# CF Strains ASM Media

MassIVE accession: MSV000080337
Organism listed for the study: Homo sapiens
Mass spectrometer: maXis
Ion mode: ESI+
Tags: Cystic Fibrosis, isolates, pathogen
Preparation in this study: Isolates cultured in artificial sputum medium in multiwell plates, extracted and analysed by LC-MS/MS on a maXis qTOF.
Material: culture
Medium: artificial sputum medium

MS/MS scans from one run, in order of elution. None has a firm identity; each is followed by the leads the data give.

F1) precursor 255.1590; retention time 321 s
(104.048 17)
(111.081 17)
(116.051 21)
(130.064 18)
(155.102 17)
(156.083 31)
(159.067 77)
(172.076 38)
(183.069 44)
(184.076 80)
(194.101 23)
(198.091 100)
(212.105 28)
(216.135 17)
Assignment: Small ions: 111.081 C7H11O+. No formula scored well. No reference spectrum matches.

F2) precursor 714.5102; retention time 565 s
(117.091 7) = C6H13O2+
(164.014 5)
(184.074 9)
(233.169 5)
(237.224 5)
(265.254 5) = C18H33O+
(339.286 4)
(573.489 4) = C37H65O4+
(574.482 6) = C36H64NO4+
(575.503 52) = C37H67O4+
(576.507 25)
(577.521 100) = C37H69O4+
(577.605 4)
(578.526 12)
Assignment: Tentative composition C39H73NO8P+. A better scan would help confirm this.

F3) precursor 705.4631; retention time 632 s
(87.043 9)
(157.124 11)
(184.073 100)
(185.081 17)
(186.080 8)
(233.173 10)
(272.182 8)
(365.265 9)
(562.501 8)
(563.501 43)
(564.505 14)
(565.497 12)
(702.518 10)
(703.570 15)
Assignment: Small ions: 157.124 C9H17O2+, 87.043 C4H7O2+. No formula scored well. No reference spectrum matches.
